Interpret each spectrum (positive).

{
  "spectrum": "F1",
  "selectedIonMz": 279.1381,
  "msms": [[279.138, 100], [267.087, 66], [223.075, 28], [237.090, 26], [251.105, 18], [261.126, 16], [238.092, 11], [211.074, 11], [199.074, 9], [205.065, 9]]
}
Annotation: Likely formula C19H18O2 ([M+H]+, ion C19H19O2+). It comes off at 3.1 min.

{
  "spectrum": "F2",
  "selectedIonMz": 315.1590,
  "msms": [[279.138, 100, "C19H19O2+ (loss of 2 H2O)"], [297.147, 64, "C19H21O3+ (loss of H2O)"], [211.075, 62, "C14H11O2+"], [223.075, 55], [199.074, 34], [225.091, 32, "C15H13O2+ (loss of C4H10O2)"], [237.093, 32], [280.142, 26], [238.099, 24, "C16H14O2+•"], [251.105, 19, "C17H15O2+ (loss of C2H8O2)"]]
}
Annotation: Likely formula C19H22O4 ([M+H]+, ion C19H23O4+). A better scan would help confirm this. (p = 0.76). It comes off at 3.1 min.

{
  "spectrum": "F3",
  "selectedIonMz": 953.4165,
  "msms": [[297.148, 100, "C19H21O3+"], [279.138, 67, "C19H19O2+"], [315.159, 53, "C19H23O4+"], [298.151, 20], [477.211, 19, "C25H33O9+"], [280.142, 14], [237.092, 13, "C16H13O2+"], [223.076, 10, "C15H11O2+"], [316.163, 9], [251.105, 8, "C17H15O2+"]]
}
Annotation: Best ion formula, uncertain: C50H65O18+. (p = 0.88). It comes off at 3.2 min.
Structure candidates for C25H32O9 [2M+H]+, most likely first: OCC1OC(OC2CCc3ccc(O)c(c3)-c3cc(ccc3O)CCC(O)C2)C(O)C(O)C1O: 0.24; not listed: 0.76

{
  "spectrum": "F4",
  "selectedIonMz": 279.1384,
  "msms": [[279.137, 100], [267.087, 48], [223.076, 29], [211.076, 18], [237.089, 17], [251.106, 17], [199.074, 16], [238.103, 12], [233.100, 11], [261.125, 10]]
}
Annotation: The ion is C19H19O2+. A better scan would help confirm this. It comes off at 3.2 min.

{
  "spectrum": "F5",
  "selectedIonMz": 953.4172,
  "msms": [[297.148, 100, "C19H21O3+"], [315.159, 54, "C19H23O4+"], [279.138, 42, "C19H19O2+"], [477.212, 21, "C25H33O9+"], [298.153, 16], [280.142, 14], [316.164, 11], [237.092, 10, "C16H13O2+"], [223.074, 7, "C15H11O2+"], [251.104, 5]]
}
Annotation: Best ion formula, uncertain: C50H65O18+. (p = 0.88). It comes off at 3.2 min.
Structure candidates for C25H32O9 [2M+H]+, most likely first: OCC1OC(OC2CCc3ccc(O)c(c3)-c3cc(ccc3O)CCC(O)C2)C(O)C(O)C1O: 0.24; not listed: 0.76

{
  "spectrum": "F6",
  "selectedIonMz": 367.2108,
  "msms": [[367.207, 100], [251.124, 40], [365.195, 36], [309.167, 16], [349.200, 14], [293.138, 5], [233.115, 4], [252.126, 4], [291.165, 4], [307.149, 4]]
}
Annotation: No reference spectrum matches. No formula scored well. Mass differences fit H2O to 349.200. It comes off at 3.2 min.

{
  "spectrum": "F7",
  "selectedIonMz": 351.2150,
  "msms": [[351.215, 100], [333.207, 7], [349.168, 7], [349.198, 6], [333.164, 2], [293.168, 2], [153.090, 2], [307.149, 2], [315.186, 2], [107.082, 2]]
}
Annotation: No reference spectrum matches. No formula scored well. It comes off at 3.2 min.

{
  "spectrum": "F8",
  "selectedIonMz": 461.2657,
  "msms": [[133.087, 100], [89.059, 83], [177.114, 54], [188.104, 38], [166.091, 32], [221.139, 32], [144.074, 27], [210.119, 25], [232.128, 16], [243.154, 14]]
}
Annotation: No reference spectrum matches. No formula scored well. Fragments with one fitting formula: 89.059 C4H9O2+. Possible markers: 89.059 (polyethylene glycol unit). It comes off at 3.2 min.

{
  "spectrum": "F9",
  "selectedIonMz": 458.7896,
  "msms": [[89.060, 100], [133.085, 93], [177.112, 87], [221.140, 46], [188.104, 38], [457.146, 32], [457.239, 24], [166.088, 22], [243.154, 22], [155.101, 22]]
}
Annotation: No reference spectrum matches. No formula scored well. Fragments with one fitting formula: 89.060 C4H9O2+. Possible markers: 89.060 (polyethylene glycol unit). It comes off at 3.2 min.

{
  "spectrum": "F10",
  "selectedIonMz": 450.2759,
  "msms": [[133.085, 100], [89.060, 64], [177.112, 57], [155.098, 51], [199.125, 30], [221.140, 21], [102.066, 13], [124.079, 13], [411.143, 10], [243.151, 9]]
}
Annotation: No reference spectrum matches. No formula scored well. Fragments with one fitting formula: 102.066 C3H8N3O+, 89.060 C4H9O2+. Possible markers: 89.060 (polyethylene glycol unit). It comes off at 3.2 min.

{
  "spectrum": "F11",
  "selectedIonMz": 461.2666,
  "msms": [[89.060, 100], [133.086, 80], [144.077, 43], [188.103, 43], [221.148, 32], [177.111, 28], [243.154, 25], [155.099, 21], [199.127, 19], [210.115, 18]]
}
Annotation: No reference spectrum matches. No formula scored well. Fragments with one fitting formula: 133.086 C6H13O3+, 89.060 C4H9O2+. Possible markers: 133.086 (polyethylene glycol unit), 89.060 (polyethylene glycol unit). It comes off at 3.2 min.

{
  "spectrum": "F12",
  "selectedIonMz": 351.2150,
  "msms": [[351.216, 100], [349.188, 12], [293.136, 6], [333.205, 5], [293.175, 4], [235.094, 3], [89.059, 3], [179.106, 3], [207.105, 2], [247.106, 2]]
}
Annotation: Best ion formula, uncertain: C20H31O5+. A better scan would help confirm this. It comes off at 3.2 min.

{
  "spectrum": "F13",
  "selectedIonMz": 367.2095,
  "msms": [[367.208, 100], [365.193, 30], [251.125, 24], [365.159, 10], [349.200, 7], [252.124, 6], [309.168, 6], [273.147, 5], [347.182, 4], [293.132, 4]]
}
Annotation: Best ion formula, uncertain: C18H32NaO6+. It comes off at 3.2 min.

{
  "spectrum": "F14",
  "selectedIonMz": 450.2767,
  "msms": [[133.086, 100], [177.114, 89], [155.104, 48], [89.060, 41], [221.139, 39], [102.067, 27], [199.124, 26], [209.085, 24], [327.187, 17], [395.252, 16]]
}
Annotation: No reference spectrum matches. No formula scored well. Fragments with one fitting formula: 133.086 C6H13O3+, 89.060 C4H9O2+. Possible markers: 133.086 (polyethylene glycol unit), 89.060 (polyethylene glycol unit). It comes off at 3.2 min.

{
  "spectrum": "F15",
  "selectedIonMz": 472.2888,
  "msms": [[133.085, 100, "C6H13O3+"], [177.112, 77, "C8H17O4+"], [89.060, 75, "C4H9O2+"], [221.138, 33, "C10H21O5+"], [155.099, 30], [199.125, 24], [243.149, 12], [164.103, 12], [472.291, 12, "C24H42NO8+ (precursor)"], [146.097, 11]]
}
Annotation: Best ion formula, uncertain: C24H42NO8+. A better scan would help confirm this. (p = 0.73). It comes off at 3.2 min.

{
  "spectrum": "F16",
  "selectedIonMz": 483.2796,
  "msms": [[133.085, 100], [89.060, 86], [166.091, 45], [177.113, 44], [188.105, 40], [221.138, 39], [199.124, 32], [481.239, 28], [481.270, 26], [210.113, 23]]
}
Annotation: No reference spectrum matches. No formula scored well. Fragments with one fitting formula: 89.060 C4H9O2+. Possible markers: 89.060 (polyethylene glycol unit). It comes off at 3.2 min.

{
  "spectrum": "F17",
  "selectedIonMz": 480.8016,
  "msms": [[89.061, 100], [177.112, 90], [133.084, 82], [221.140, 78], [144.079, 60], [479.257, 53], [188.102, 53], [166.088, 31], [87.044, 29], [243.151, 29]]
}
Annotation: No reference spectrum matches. No formula scored well. Fragments with one fitting formula: 87.044 C4H7O2+. It comes off at 3.3 min.

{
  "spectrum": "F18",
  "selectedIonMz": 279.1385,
  "msms": [[279.137, 100, "C19H19O2+ (precursor)"], [211.075, 42, "C14H11O2+ (loss of C5H8)"], [225.090, 40, "C15H13O2+ (loss of C4H6)"], [237.091, 19, "C16H13O2+ (loss of C3H6)"], [199.074, 15], [226.089, 8], [239.103, 8], [150.052, 8], [131.050, 7, "C9H7O+"], [142.077, 7, "C11H10+•"]]
}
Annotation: Best ion formula, uncertain: C19H19O2+. (p = 0.66). It comes off at 3.3 min.

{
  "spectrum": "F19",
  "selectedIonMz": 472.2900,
  "msms": [[133.086, 100, "C6H13O3+"], [177.113, 78], [89.059, 59, "C4H9O2+"], [155.099, 41], [199.128, 28], [102.067, 21], [175.095, 19, "C8H15O4+"], [146.095, 15], [80.053, 13], [469.246, 13]]
}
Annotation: Best ion formula, uncertain: C24H42NO8+. A better scan would help confirm this. (p = 0.78). It comes off at 3.3 min.

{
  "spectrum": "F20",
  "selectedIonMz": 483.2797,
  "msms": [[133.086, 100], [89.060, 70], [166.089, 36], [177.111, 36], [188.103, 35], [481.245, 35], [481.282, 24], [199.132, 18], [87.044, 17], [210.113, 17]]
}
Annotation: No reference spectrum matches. No formula scored well. Fragments with one fitting formula: 133.086 C6H13O3+, 89.060 C4H9O2+, 87.044 C4H7O2+. Possible markers: 133.086 (polyethylene glycol unit), 89.060 (polyethylene glycol unit). It comes off at 3.3 min.

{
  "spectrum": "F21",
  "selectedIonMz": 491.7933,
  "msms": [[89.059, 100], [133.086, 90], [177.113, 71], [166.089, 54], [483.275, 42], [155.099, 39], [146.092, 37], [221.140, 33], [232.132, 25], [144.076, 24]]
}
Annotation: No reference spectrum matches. No formula scored well. Fragments with one fitting formula: 146.092 C5H12N3O2+, 144.076 C5H10N3O2+, 133.086 C6H13O3+, 89.059 C4H9O2+. Possible markers: 133.086 (polyethylene glycol unit), 89.059 (polyethylene glycol unit). It comes off at 3.3 min.

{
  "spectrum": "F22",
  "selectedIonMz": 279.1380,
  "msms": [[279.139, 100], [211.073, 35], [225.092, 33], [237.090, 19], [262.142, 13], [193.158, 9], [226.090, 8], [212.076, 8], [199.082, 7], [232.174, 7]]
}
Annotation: Best ion formula, uncertain: C19H19O2+. It comes off at 3.3 min.

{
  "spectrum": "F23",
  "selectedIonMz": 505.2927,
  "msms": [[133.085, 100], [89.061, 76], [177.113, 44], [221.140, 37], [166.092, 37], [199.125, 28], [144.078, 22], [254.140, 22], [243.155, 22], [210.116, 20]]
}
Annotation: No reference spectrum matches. No formula scored well. Fragments with one fitting formula: 133.085 C6H13O3+. Possible markers: 133.085 (polyethylene glycol unit). It comes off at 3.3 min.

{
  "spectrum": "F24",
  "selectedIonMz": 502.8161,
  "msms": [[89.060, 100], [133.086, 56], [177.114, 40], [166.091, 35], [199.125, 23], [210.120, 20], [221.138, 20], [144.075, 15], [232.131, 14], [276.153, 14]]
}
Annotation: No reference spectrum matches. No formula scored well. Fragments with one fitting formula: 133.086 C6H13O3+, 89.060 C4H9O2+. Possible markers: 133.086 (polyethylene glycol unit), 89.060 (polyethylene glycol unit). It comes off at 3.3 min.

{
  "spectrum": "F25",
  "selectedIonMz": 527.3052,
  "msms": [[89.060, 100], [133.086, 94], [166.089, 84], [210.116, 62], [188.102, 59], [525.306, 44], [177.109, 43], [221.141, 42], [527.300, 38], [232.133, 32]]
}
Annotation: Best ion formula, uncertain: C24H47O12+. A better scan would help confirm this. Much of the strong signal is not assigned to this ion. It comes off at 3.3 min.

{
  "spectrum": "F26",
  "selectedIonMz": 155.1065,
  "msms": [[155.106, 100, "C9H15O2+ (precursor)"], [95.085, 59, "C7H11+ (loss of C2H4O2)"], [109.101, 56, "C8H13+ (loss of CH2O2)"], [137.096, 29, "C9H13O+ (loss of H2O)"], [85.028, 20, "C4H5O2+ (loss of C5H10)"], [119.086, 17, "C9H11+ (loss of 2 H2O)"], [99.079, 12], [93.069, 11, "C7H9+ (loss of C2H6O2)"], [113.058, 10], [127.112, 8, "C8H15O+ (loss of CO)"]]
}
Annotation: Likely formula C9H14O2 ([M+H]+, ion C9H15O2+). Likely class: Lactones. A better scan would help confirm this. (p = 0.89). It comes off at 3.3 min.
Structure candidates for C9H14O2 [M+H]+, most likely first: 5-pent-1-enyloxolan-2-one, CCCC=CC1CCC(=O)O1: 0.14; 5-(3-methylbut-1-enyl)oxolan-2-one, CC(C)C=CC1CCC(=O)O1: 0.03; not listed: 0.83

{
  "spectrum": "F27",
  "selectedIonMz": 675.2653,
  "msms": [[151.039, 100, "C8H7O3+"], [313.091, 44, "C14H17O8+"], [181.050, 20, "C9H9O4+"], [169.049, 16, "C8H9O4+"], [152.042, 11], [137.058, 9], [295.081, 8, "C14H15O7+"], [314.095, 8], [327.157, 7, "C20H23O4+"], [315.101, 3]]
}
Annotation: [M+H]+ of C34H42O14; a weak lead is COc1cc(CC(CO)C(CO)Cc2ccc(OC3OC(COC(=O)c4ccc(O)c(OC)c4)C(O)C(O)C3O)c(OC)c2)ccc1O or something close to it. (p = 0.52). It comes off at 3.4 min.
Structure candidates for C34H42O14 [M+H]+, most likely first: COc1cc(CC(CO)C(CO)Cc2ccc(OC3OC(COC(=O)c4ccc(O)c(OC)c4)C(O)C(O)C3O)c(OC)c2)ccc1O: 0.41; not listed: 0.59

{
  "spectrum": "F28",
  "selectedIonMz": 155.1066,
  "msms": [[155.106, 100, "C9H15O2+ (precursor)"], [95.086, 41, "C7H11+ (loss of C2H4O2)"], [109.101, 25, "C8H13+ (loss of CH2O2)"], [137.095, 23, "C9H13O+ (loss of H2O)"], [85.029, 11, "C4H5O2+ (loss of C5H10)"], [119.086, 10, "C9H11+ (loss of 2 H2O)"], [99.081, 9], [113.059, 9, "C6H9O2+ (loss of C3H6)"], [127.111, 6, "C8H15O+ (loss of CO)"], [93.069, 4]]
}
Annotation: Likely formula C9H14O2 ([M+H]+, ion C9H15O2+). (p = 0.90). It comes off at 3.4 min.
Structure candidates for C9H14O2 [M+H]+, most likely first: 5-pent-1-enyloxolan-2-one, CCCC=CC1CCC(=O)O1: 0.07; 5-(3-methylbut-1-enyl)oxolan-2-one, CC(C)C=CC1CCC(=O)O1: 0.04; not listed: 0.89

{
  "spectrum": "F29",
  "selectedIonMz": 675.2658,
  "msms": [[151.039, 100, "C8H7O3+"], [313.093, 46], [169.050, 13, "C8H9O4+"], [314.096, 9], [152.042, 8], [295.080, 8, "C14H15O7+"], [137.060, 7], [327.162, 5], [181.050, 3], [345.173, 3]]
}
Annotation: Best ion formula, uncertain: C34H43O14+. A better scan would help confirm this. (p = 0.85). It comes off at 3.4 min.
Structure candidates for C34H42O14 [M+H]+, most likely first: COc1cc(CC(CO)C(CO)Cc2ccc(OC3OC(COC(=O)c4ccc(O)c(OC)c4)C(O)C(O)C3O)c(OC)c2)ccc1O: 0.15; not listed: 0.85

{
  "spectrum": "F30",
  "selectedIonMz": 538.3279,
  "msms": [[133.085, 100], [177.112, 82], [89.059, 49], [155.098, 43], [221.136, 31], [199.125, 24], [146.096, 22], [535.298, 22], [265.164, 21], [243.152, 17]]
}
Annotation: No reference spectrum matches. No formula scored well. Fragments with one fitting formula: 146.096 C10H12N+, 89.059 C4H9O2+. Possible markers: 89.059 (polyethylene glycol unit). It comes off at 3.4 min.
